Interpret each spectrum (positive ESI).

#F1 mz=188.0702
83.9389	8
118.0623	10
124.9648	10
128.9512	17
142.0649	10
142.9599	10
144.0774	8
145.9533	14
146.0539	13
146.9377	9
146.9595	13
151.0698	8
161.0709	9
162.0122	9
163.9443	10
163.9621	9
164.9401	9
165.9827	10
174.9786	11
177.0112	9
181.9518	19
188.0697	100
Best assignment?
Ion formula C11H10NO2+; adduct and structure open. A better scan would help confirm this. Some main peaks are unassigned, so the spectrum may be mixed. Elutes at 127 s.

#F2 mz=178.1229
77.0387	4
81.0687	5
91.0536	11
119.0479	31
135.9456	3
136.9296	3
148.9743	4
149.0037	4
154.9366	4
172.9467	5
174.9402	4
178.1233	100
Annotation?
Ion formula C11H16NO+; adduct and structure open. A better scan would help confirm this. Elutes at 112 s.

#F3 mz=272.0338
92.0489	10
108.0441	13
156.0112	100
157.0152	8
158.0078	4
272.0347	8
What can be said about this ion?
Tentatively sulfamethizole, Cc1nnc(NS(=O)(=O)c2ccc(N)cc2)s1 (C9H10N4O2S2, [M+H]+). The selected precursor is its M+1 isotope peak. Estimated probability 0.55. Elutes at 165 s.

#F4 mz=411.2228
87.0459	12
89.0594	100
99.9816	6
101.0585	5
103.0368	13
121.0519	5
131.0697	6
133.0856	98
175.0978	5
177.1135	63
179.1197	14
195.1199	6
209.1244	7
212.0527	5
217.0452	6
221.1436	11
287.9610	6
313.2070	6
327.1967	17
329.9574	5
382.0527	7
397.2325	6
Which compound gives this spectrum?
Ion formula probably C18H35O10+. A better scan would help confirm this. Estimated probability 0.52. Elutes at 166 s.
Peak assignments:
  89.0594 = C4H9O2+
  131.0697 = C6H11O3+
  133.0856 = C6H13O3+

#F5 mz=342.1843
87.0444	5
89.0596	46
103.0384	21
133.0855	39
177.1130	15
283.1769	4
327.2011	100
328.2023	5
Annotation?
Likely magnesium adduct ion: MgC18H28N3S+. Estimated probability 0.64. Elutes at 153 s.

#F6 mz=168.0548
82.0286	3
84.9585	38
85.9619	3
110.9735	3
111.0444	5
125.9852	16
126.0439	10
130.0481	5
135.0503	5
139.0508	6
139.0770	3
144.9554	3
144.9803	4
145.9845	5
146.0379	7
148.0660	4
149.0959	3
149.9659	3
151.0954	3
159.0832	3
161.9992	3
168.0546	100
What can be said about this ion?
Precursor loses C2H2O to 126.0439. By mass alone: 111.0444 C6H7O2+. Elutes at 146 s.

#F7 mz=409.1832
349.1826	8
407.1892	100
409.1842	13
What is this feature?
Ion formula C16H34KO9+; adduct and structure open. Another ion of the same compound would help confirm this. Some main peaks are unassigned, so the spectrum may be mixed. Elutes at 160 s.

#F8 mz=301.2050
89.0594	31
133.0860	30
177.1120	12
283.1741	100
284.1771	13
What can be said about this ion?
By mass alone: 89.0594 C4H9O2+. Commonly read as 89.0594 (polyethylene glycol unit), though other structures fit. Elutes at 143 s.

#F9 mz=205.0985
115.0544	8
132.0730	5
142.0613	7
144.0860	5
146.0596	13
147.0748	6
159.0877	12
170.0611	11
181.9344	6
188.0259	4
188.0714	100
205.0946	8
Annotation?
[M+H]+ of C11H12N2O2, probably Tryptophan, NC(Cc1c[nH]c2ccccc12)C(=O)O. A better scan would help confirm this. Estimated probability 0.82. Elutes at 126 s.
Peak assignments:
  115.0544 = C9H7+ (C2H6N2O2 lost)
  146.0596 = C9H8NO+ (C2H5NO lost)
  188.0714 = C11H10NO2+ (NH3 lost)
  205.0946 = C11H13N2O2+ (precursor)
Chance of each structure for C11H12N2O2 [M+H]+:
  0.82 Tryptophan, NC(Cc1c[nH]c2ccccc12)C(=O)O
  0.18 none of these

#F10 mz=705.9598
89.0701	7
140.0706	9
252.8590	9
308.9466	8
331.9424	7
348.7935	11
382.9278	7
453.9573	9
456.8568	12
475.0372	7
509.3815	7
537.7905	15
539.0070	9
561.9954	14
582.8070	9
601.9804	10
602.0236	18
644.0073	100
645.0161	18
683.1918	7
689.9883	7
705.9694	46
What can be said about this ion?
By mass alone: 140.0706 C7H10NO2+, 89.0701 C3H9N2O+. Elutes at 76 s.

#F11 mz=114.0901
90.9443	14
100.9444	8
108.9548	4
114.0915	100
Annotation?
Reads as inorganic or metal-containing ion. A better scan would help confirm this. Estimated probability 0.66. Elutes at 123 s.

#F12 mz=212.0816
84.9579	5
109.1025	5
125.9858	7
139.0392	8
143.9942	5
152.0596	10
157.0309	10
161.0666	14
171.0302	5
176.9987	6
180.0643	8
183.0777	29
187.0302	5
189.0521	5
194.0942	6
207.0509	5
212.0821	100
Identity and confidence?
Ion formula probably C12H10N3O+. A better scan would help confirm this. Elutes at 162 s.

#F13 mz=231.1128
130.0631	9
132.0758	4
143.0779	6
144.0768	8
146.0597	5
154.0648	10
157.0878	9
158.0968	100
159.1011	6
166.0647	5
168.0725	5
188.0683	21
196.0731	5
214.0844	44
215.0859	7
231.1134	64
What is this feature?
[M+H]+ of C13H14N2O2, probably Tetrahydroharman-3-carboxylic acid, CC1NC(C(=O)O)Cc2c1[nH]c1ccccc21. A better scan would help confirm this. Estimated probability 0.77. Elutes at 149 s.
Peak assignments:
  146.0597 = C9H8NO+ (C4H7NO lost)
  154.0648 = C11H8N+ (C2H7NO2 lost)
  158.0968 = C11H12N+ (C2H3NO2 lost)
  166.0647 = C12H8N+ (CH7NO2 lost)
  231.1134 = C13H15N2O2+ (precursor)
Chance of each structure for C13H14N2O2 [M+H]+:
  0.77 Tetrahydroharman-3-carboxylic acid, CC1NC(C(=O)O)Cc2c1[nH]c1ccccc21
  0.23 none of these

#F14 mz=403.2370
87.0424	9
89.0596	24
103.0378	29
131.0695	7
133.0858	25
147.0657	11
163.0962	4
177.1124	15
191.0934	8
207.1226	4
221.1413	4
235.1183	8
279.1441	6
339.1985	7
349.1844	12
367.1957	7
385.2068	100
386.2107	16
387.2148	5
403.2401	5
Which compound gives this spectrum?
Likely magnesium adduct ion: MgC14H36N4O6Na+. Estimated probability 0.73. Elutes at 161 s.

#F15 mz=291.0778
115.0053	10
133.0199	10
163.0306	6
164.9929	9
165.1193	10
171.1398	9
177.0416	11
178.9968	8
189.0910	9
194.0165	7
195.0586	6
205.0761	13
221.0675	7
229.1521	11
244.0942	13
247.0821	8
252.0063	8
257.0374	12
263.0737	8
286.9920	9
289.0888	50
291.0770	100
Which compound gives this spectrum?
Precursor loses C3H2O3 to 205.0761. Elutes at 132 s.

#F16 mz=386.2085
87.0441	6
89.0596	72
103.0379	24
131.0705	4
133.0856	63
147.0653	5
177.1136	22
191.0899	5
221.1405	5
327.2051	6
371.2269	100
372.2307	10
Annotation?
Likely magnesium adduct ion: MgC13H34N2O9+. Estimated probability 0.74. Elutes at 161 s.

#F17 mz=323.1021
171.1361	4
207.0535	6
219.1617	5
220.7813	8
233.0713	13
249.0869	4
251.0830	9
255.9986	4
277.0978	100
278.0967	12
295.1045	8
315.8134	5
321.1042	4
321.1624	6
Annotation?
Ion formula probably C18H15N2O4+. A better scan would help confirm this. Estimated probability 0.79. Elutes at 131 s.
Peak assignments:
  233.0713 = C15H9N2O+ (C3H6O3 lost)
  277.0978 = C17H13N2O2+ (CH2O2 lost)

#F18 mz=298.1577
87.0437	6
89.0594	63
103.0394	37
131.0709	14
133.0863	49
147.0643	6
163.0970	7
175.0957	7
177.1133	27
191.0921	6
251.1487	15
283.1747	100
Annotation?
By mass alone: 89.0594 C4H9O2+, 87.0437 C4H7O2+. Commonly read as 89.0594 (polyethylene glycol unit), though other structures fit. Elutes at 144 s.

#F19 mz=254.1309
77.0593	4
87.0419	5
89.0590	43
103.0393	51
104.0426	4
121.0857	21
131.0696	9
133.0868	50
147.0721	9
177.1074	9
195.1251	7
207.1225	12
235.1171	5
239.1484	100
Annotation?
Not annotated. Elutes at 133 s.

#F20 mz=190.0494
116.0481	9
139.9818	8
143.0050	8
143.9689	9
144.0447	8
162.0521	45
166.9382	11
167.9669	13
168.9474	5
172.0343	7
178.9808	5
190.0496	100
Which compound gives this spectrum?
C10H8NO3+; most likely C10H7NO3 as [M+H]+. No structure assigned. Elutes at 136 s.

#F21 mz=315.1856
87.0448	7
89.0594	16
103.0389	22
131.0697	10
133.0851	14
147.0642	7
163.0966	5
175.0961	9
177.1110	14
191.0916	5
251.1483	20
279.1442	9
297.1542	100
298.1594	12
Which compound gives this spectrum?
Likely magnesium adduct ion: MgC15H31O3S+. Estimated probability 0.50. Elutes at 144 s.

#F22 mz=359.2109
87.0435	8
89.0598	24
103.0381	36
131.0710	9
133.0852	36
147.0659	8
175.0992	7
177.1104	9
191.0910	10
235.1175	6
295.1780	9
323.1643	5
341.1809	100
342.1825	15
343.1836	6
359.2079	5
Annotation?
Likely magnesium adduct ion: MgC17H35O4S+. Estimated probability 0.81. Elutes at 154 s.

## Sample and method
Sample origin: Homo sapiens
Instrument: maXis impact HD
Preparation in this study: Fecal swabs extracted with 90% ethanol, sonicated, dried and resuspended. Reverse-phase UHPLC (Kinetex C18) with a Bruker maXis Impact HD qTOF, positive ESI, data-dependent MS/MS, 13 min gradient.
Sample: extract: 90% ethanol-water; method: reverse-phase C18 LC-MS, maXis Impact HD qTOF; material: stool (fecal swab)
Dataset: American Gut Phase 1 - Metabolomics
